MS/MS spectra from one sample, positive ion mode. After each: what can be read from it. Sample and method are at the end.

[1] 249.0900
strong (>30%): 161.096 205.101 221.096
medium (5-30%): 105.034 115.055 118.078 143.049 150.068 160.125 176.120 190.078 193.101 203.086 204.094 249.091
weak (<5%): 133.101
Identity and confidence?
Composition C17H13O2+; not identified further. Retention 2469 s.

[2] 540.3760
strong (>30%): 101.071 [C4H9N2O+] 209.128 [C11H17N2O2+] 226.155 [C11H20N3O2+] 227.139 [C11H19N2O3+] 244.166 [C11H22N3O3+] 297.217 [C16H29N2O3+] 324.155 [C15H22N3O5+]
medium (5-30%): 84.045 [C4H6NO+] 87.056 [C3H7N2O+] 109.102 [C8H13+] 183.174 [C12H23O+] 226.082 [C9H12N3O4+] 241.180 [C14H25O3+] 263.139 [C14H19N2O3+] 269.222 [C15H29N2O2+] 285.206 [C16H29O4+] 311.139 [C15H21NO6+•] 506.322
Identity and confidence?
Tentatively CCCCCCCCCCCC(=O)NC(CC(N)=O)C(=O)NC(CCC(N)=O)C(=O)NC(C=O)CC(C)C or a related isomer (C27H49N5O6, [M+H]+). Retention 2471 s.
Possible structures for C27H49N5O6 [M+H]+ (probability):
- CCCCCCCCCCCC(=O)NC(CC(N)=O)C(=O)NC(CCC(N)=O)C(=O)NC(C=O)CC(C)C, p=0.57
- not listed, p=0.43

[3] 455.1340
strong (>30%): 255.102 [C16H15O3+] 257.081 [C15H13O4+ (loss of C9H10O5)] 287.091 [C16H15O5+ (loss of C8H8O4)] 299.091 [C17H15O5+ (loss of C7H8O4)] 315.086 [C17H15O6+ (loss of C7H8O3)] 373.000
medium (5-30%): 178.062 [C10H10O3+•] 179.071 [C10H11O3+] 191.034 [C10H7O4+] 241.086 [C15H13O3+] 269.081 [C16H13O4+ (loss of C8H10O5)] 271.096 [C16H15O4+ (loss of C8H8O5)] 273.076 [C15H13O5+ (loss of C9H10O4)] 393.133 [C23H21O6+ (loss of CH2O3)] 409.129 [C23H21O7+ (loss of CH2O2)] 427.139 [C23H23O8+ (loss of CO)] 437.123 [C24H21O8+ (loss of H2O)] 455.134 [C24H23O9+ precursor]
Identity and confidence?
Tentative composition C24H23O9+. This scan alone may not settle the call. Retention 2471 s.

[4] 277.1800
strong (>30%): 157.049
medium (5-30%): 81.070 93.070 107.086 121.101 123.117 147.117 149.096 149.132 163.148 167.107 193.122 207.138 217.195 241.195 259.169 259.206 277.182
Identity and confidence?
Composition C17H25O3+; not identified further. Much of the strong signal is not assigned to this ion. Retention 2472 s.

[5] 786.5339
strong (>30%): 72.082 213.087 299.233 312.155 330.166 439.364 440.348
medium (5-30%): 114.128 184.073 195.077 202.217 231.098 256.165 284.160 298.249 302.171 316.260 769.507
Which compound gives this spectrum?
Neutral losses: NH3 to 769.507. Low-mass fragments fit 114.128 C7H16N+, 72.082 C4H10N+. No formula scored well. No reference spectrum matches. Retention 2473 s.

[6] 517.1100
strong (>30%): 393.060 [C21H13O8+ (loss of C7H8O2)] 517.113 [C28H21O10+ precursor]
medium (5-30%): 259.060 [C14H11O5+] 271.060 [C15H11O5+] 365.066 [C20H13O7+ (loss of C8H8O3)] 379.081 [C21H15O7+ (loss of C7H6O3)] 394.068 [C21H14O8+•] 499.102 [C28H19O9+ (loss of H2O)]
weak (<5%): 378.073 471.107 [C27H19O8+ (loss of CH2O2)]
Best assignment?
Ion C28H21O10+, likely [M+H]+ of C28H20O10; structure open. This scan alone may not settle the call. Retention 2473 s.

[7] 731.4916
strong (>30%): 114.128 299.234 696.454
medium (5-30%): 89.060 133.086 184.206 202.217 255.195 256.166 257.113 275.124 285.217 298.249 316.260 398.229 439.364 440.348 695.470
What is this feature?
Neutral losses: H2O + NH3 to 696.454. Low-mass fragments fit 114.128 C7H16N+, 89.060 C4H9O2+. No formula scored well. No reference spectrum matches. Retention 2476 s.

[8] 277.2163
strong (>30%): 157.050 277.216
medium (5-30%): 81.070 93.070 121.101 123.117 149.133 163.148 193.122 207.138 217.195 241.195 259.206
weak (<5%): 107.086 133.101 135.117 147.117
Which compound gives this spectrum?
Composition C18H29O2+; not identified further. Much of the strong signal is not assigned to this ion. Retention 2484 s.

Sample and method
Organism: Aspergillus nidulans
Mass spectrometer: Q Exactive
Preparation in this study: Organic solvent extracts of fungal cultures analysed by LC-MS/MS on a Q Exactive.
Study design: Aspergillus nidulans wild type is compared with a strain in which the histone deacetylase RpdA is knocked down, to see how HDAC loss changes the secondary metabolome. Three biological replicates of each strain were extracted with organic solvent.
Extract: organic solvent extract
Strain: FGSC A4
Genotype: rpdA knockdown
Project: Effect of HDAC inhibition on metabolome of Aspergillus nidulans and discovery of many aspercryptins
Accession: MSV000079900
